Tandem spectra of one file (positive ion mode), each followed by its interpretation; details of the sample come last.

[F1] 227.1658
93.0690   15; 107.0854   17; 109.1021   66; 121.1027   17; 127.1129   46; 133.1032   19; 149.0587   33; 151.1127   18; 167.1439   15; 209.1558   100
Ion C13H23O3+, likely [M+H]+ of C13H22O3; structure open. Confidence 0.84. Elutes at 3.0 min.
Ranked candidates for C13H22O3 [M+H]+: 6,6-dimethyl-2,5,10-undecanetrione, CC(=O)CCCC(C)(C)C(=O)CCC(C)=O (16%) | other (84%)
Peak formulas, by exact mass: 209.1558 C13H21O2+ (H2O lost) | 167.1439 C11H19O+ (C2H4O2 lost) | 151.1127 C10H15O+ (C3H8O2 lost) | 127.1129 C8H15O+ | 121.1027 C9H13+ | 109.1021 C8H13+ | 107.0854 C8H11+ | 93.0690 C7H9+

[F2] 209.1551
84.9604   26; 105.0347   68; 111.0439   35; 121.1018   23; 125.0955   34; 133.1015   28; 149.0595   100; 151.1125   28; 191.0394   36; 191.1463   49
Tentative composition C13H21O2+. Elutes at 3.0 min.

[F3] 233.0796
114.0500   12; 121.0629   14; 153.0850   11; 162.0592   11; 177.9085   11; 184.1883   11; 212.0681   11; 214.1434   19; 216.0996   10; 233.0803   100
Tentative composition C11H14NaO4+. A better scan would help confirm this. Elutes at 2.8 min.

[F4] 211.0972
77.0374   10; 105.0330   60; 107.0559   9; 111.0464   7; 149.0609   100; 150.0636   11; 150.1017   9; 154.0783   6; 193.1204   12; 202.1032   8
Ion C11H15O4+, likely [M+H]+ of C11H14O4; structure open. Confidence 0.81. Elutes at 3.0 min.
Ranked candidates for C11H14O4 [M+H]+: 2-(2-Hydroxyethoxy)ethyl benzoate, O=C(OCCOCCO)c1ccccc1 (31%) | 2-(methoxymethoxy)ethyl benzoate, COCOCCOC(=O)c1ccccc1 (4%) | other (65%)
Peak formulas, by exact mass: 149.0609 C9H9O2+ (C2H6O2 lost) | 105.0330 C7H5O+

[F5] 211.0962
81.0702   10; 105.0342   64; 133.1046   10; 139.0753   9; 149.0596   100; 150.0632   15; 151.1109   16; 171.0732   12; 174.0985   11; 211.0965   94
Ion C11H15O4+, likely [M+H]+ of C11H14O4; structure open. Confidence 0.81. Elutes at 3.0 min.
Ranked candidates for C11H14O4 [M+H]+: 2-(2-Hydroxyethoxy)ethyl benzoate, O=C(OCCOCCO)c1ccccc1 (33%) | other (67%)
Peak formulas, by exact mass: 211.0965 C11H15O4+ precursor | 149.0596 C9H9O2+ (C2H6O2 lost) | 139.0753 C8H11O2+ (C3H4O2 lost) | 105.0342 C7H5O+ | 81.0702 C6H9+

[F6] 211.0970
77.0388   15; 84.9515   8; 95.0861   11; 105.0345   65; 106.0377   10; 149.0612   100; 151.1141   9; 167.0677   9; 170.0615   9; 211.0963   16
Ion C11H15O4+, likely [M+H]+ of C11H14O4; structure open. Confidence 0.82. Elutes at 2.9 min.
Ranked candidates for C11H14O4 [M+H]+: 2-(2-Hydroxyethoxy)ethyl benzoate, O=C(OCCOCCO)c1ccccc1 (17%) | other (83%)
Peak formulas, by exact mass: 211.0963 C11H15O4+ precursor | 149.0612 C9H9O2+ (C2H6O2 lost) | 105.0345 C7H5O+ | 95.0861 C7H11+ | 77.0388 C6H5+

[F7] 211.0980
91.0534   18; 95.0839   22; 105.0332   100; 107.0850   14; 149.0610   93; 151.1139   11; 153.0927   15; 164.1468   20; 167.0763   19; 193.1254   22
Tentative composition C11H15O4+. Confidence 0.59. Elutes at 2.8 min.
Ranked candidates for C11H14O4 [M+H]+: 2-(2-Hydroxyethoxy)ethyl benzoate, O=C(OCCOCCO)c1ccccc1 (37%) | other (63%)
Peak formulas, by exact mass: 153.0927 C9H13O2+ (C2H2O2 lost) | 149.0610 C9H9O2+ (C2H6O2 lost) | 107.0850 C8H11+ | 105.0332 C7H5O+ | 91.0534 C7H7+

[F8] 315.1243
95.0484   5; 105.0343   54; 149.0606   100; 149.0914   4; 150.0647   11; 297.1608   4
Likely Diethylene glycol dibenzoate, O=C(OCCOCCOC(=O)c1ccccc1)c1ccccc1 or a close isomer (C18H18O5, [M+H]+). Confidence 0.85. Elutes at 3.0 min.
Ranked candidates for C18H18O5 [M+H]+: Diethylene glycol dibenzoate, O=C(OCCOCCOC(=O)c1ccccc1)c1ccccc1 (42%) | other (58%)
Peak formulas, by exact mass: 149.0606 C9H9O2+ | 105.0343 C7H5O+ | 95.0484 C6H7O+

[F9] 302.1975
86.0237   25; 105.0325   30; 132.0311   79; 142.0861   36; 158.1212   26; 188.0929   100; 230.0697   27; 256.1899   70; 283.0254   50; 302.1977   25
Tentative composition C15H28NO5+. Some main peaks are unassigned, so the spectrum may be mixed. Elutes at 3.1 min.

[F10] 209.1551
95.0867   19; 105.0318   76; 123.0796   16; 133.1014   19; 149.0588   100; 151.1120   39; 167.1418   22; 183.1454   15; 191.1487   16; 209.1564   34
Ion C13H21O2+, likely [M+H]+ of C13H20O2; structure open. Some main peaks are unassigned, so the spectrum may be mixed. Elutes at 2.9 min.

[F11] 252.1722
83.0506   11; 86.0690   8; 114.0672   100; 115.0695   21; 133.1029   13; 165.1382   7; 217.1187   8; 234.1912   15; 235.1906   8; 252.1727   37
Low-mass fragments fit 133.1029 C10H13+, 83.0506 C5H7O+. Elutes at 2.9 min.

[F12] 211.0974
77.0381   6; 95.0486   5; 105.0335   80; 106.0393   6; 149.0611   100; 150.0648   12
[M+H]+ of C11H14O4, probably 2-(2-Hydroxyethoxy)ethyl benzoate, O=C(OCCOCCO)c1ccccc1. Class: Benzene and substituted derivatives. Confidence 0.73. Elutes at 3.2 min.
Ranked candidates for C11H14O4 [M+H]+: 2-(2-Hydroxyethoxy)ethyl benzoate, O=C(OCCOCCO)c1ccccc1 (73%) | other (27%)
Peak formulas, by exact mass: 149.0611 C9H9O2+ (C2H6O2 lost) | 105.0335 C7H5O+ benzoyl | 95.0486 C6H7O+ | 77.0381 C6H5+ phenyl

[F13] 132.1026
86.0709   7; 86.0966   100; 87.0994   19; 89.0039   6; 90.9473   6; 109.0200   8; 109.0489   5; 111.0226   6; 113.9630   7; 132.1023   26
[M+H]+ of C6H13NO2; a weak lead is Leucine, CC(C)CC(N)C(=O)O or something close to it. Class: Carboxylic acids and derivatives. A better scan would help confirm this. Confidence 0.56. Elutes at 3.1 min.
Ranked candidates for C6H13NO2 [M+H]+: Leucine, CC(C)CC(N)C(=O)O (56%) | Isoleucine, CCC(C)C(N)C(=O)O (6%) | other (38%)
Peak formulas, by exact mass: 132.1023 C6H14NO2+ precursor | 86.0966 C5H12N+ (CH2O2 lost)

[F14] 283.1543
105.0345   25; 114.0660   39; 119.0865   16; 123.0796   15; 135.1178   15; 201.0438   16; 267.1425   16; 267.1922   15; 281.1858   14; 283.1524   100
Low-mass fragments fit 135.1178 C10H15+, 119.0865 C9H11+, 114.0660 C4H8N3O+. Elutes at 3.0 min.

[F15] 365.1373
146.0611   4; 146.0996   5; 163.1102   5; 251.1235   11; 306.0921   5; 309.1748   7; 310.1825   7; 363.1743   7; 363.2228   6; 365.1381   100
Tentative composition C20H22NaO5+. This ion alone may not settle the call. Elutes at 3.0 min.

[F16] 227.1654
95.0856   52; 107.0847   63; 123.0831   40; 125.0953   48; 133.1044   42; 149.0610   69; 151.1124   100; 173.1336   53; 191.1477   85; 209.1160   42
The ion is C13H23O3+. Some main peaks are unassigned, so the spectrum may be mixed. Elutes at 2.9 min.

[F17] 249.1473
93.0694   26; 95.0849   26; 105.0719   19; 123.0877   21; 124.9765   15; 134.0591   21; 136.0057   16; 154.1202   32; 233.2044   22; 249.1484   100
Tentative composition C15H21O3+. This spectrum alone may not be enough to confirm it. Some main peaks are unassigned, so the spectrum may be mixed. Elutes at 3.1 min.

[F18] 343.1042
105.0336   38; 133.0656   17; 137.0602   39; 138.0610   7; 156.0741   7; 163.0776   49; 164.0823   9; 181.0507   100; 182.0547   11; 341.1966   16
[M+H-H2O]+ of C15H20O10; a weak lead is COc1cc(C(=O)OCC2OC(O)C(O)C(O)C2O)cc(OC)c1O or something close to it. A better scan would help confirm this. Confidence 0.50. Elutes at 2.9 min.
Ranked candidates for C15H20O10 [M+H-H2O]+: COc1cc(C(=O)OCC2OC(O)C(O)C(O)C2O)cc(OC)c1O (24%) | Benzoic acid + 1O, 2MeO, O-Hex, COc1cc(C(=O)OC2OC(CO)C(O)C(O)C2O)cc(OC)c1O (7%) | COc1cc(C(=O)OC2C(O)OC(CO)C(O)C2O)cc(OC)c1O (4%) | COc1cc(C(=O)OC2C(O)C(O)OC(CO)C2O)cc(OC)c1O (in silico) (3%) | other (62%)
Peak formulas, by exact mass: 181.0507 C9H9O4+ | 137.0602 C8H9O2+ | 133.0656 C9H9O+ | 105.0336 C7H5O+

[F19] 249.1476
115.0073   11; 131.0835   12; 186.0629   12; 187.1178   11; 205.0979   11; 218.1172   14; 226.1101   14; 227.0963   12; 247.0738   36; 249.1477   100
Tentative composition C15H21O3+. This spectrum alone may not be enough to confirm it. Some main peaks are unassigned, so the spectrum may be mixed. Elutes at 3.2 min.

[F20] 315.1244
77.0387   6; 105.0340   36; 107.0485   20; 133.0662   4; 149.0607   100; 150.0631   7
[M+H]+ of C18H18O5, probably Diethylene glycol dibenzoate, O=C(OCCOCCOC(=O)c1ccccc1)c1ccccc1. Class: Benzene and substituted derivatives. Confidence 0.87. Elutes at 2.9 min.
Ranked candidates for C18H18O5 [M+H]+: Diethylene glycol dibenzoate, O=C(OCCOCCOC(=O)c1ccccc1)c1ccccc1 (87%) | other (13%)
Peak formulas, by exact mass: 149.0607 C9H9O2+ | 133.0662 C9H9O+ | 107.0485 C7H7O+ | 105.0340 C7H5O+ benzoyl | 77.0387 C6H5+ phenyl

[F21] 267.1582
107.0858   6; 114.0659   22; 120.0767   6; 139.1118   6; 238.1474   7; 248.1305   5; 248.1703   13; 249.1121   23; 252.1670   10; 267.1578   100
Tentative composition C15H23O4+. A better scan would help confirm this. Elutes at 2.8 min.

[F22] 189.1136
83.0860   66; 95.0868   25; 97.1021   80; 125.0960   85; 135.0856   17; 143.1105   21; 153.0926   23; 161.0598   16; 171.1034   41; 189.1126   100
Ion C9H17O4+, likely [M+H]+ of C9H16O4; structure open. Class: Fatty Acyls. Confidence 0.76. Elutes at 3.0 min.
Ranked candidates for C9H16O4 [M+H]+: Azelaic acid, O=C(O)CCCCCCCC(=O)O (10%) | other (90%)
Peak formulas, by exact mass: 189.1126 C9H17O4+ precursor | 171.1034 C9H15O3+ (H2O lost) | 153.0926 C9H13O2+ (2 H2O lost) | 125.0960 C8H13O+ (CH2O2 + H2O lost) | 97.1021 C7H13+ (C2H4O4 lost) | 95.0868 C7H11+ (C2H6O4 lost) | 83.0860 C6H11+

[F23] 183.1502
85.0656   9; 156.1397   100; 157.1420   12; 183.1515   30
Ion C10H19N2O+, likely [M+H]+ of C10H18N2O; structure open. A better scan would help confirm this. Confidence 0.90. Elutes at 3.2 min.
Peak formulas, by exact mass: 183.1515 C10H19N2O+ precursor | 156.1397 C9H18NO+ (HCN lost) | 85.0656 C5H9O+ (C5H10N2 lost)

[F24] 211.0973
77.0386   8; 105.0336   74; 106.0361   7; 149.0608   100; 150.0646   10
[M+H]+ of C11H14O4, probably 2-(2-Hydroxyethoxy)ethyl benzoate, O=C(OCCOCCO)c1ccccc1. Class: Benzene and substituted derivatives. Confidence 0.76. Elutes at 3.1 min.
Ranked candidates for C11H14O4 [M+H]+: 2-(2-Hydroxyethoxy)ethyl benzoate, O=C(OCCOCCO)c1ccccc1 (76%) | other (24%)
Peak formulas, by exact mass: 149.0608 C9H9O2+ (C2H6O2 lost) | 105.0336 C7H5O+ benzoyl | 77.0386 C6H5+ phenyl

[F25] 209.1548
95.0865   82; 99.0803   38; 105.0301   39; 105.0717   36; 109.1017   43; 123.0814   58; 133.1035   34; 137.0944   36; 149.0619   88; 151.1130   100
Tentative composition C13H21O2+. Some main peaks are unassigned, so the spectrum may be mixed. Elutes at 2.9 min.

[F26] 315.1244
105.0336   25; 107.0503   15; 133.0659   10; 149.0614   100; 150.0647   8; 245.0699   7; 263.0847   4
[M+H]+ of C18H18O5, probably Diethylene glycol dibenzoate, O=C(OCCOCCOC(=O)c1ccccc1)c1ccccc1. Confidence 0.87. Elutes at 3.0 min.
Ranked candidates for C18H18O5 [M+H]+: Diethylene glycol dibenzoate, O=C(OCCOCCOC(=O)c1ccccc1)c1ccccc1 (87%) | other (13%)
Peak formulas, by exact mass: 149.0614 C9H9O2+ | 133.0659 C9H9O+ | 107.0503 C7H7O+ | 105.0336 C7H5O+ benzoyl

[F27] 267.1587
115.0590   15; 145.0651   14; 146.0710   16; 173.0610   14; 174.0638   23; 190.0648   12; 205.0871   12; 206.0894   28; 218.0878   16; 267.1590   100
Tentative composition C15H23O4+. A better scan would help confirm this. Elutes at 2.9 min.

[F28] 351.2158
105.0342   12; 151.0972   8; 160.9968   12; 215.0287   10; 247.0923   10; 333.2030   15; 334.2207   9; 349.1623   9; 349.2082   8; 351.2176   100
Tentative composition C18H32NaO5+. This ion alone may not settle the call. Elutes at 3.1 min.

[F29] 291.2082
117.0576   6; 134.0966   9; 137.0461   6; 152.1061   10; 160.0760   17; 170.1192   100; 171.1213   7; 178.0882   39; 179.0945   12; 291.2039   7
Tentative composition C17H27N2O2+. Confidence 0.81. Elutes at 3.0 min.
Peak formulas, by exact mass: 178.0882 C10H12NO2+ | 170.1192 C9H16NO2+ | 160.0760 C10H10NO+ | 134.0966 C9H12N+

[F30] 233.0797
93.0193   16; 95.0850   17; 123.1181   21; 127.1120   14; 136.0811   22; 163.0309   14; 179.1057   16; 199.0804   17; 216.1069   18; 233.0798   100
Tentative composition C11H14NaO4+. A better scan would help confirm this. Some main peaks are unassigned, so the spectrum may be mixed. Elutes at 2.9 min.

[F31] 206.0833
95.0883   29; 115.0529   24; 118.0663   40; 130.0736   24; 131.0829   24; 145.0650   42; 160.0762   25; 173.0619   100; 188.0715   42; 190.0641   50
The ion is C11H12NO3+. A better scan would help confirm this. Some main peaks are unassigned, so the spectrum may be mixed. Elutes at 2.9 min.

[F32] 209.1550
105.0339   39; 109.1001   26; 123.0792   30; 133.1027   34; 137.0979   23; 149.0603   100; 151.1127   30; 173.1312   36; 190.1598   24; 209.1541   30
Tentative composition C13H21O2+. Elutes at 2.9 min.

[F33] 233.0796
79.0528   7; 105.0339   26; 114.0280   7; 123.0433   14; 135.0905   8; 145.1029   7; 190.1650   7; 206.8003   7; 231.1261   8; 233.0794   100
Tentative composition C11H14NaO4+. A better scan would help confirm this. Elutes at 3.0 min.

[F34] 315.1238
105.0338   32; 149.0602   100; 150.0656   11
[M+H]+ of C18H18O5; a weak lead is Diethylene glycol dibenzoate, O=C(OCCOCCOC(=O)c1ccccc1)c1ccccc1 or something close to it. A better scan would help confirm this. Confidence 0.54. Elutes at 3.0 min.
Ranked candidates for C18H18O5 [M+H]+: Diethylene glycol dibenzoate, O=C(OCCOCCOC(=O)c1ccccc1)c1ccccc1 (39%) | other (61%)
Peak formulas, by exact mass: 149.0602 C9H9O2+ | 105.0338 C7H5O+

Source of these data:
Sample origin: Homo sapiens
MS platform: maXis
Preparation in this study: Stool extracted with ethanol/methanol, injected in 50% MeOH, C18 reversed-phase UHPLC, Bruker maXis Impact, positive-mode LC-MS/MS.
Recent antibiotic use: <1 month
Extract: ethanol extraction
Material: stool
Project: CMI - UVA Fecal Metabolomics 10.11.2018
Keywords: CMI, GNPS, Fecal, Metabolomics
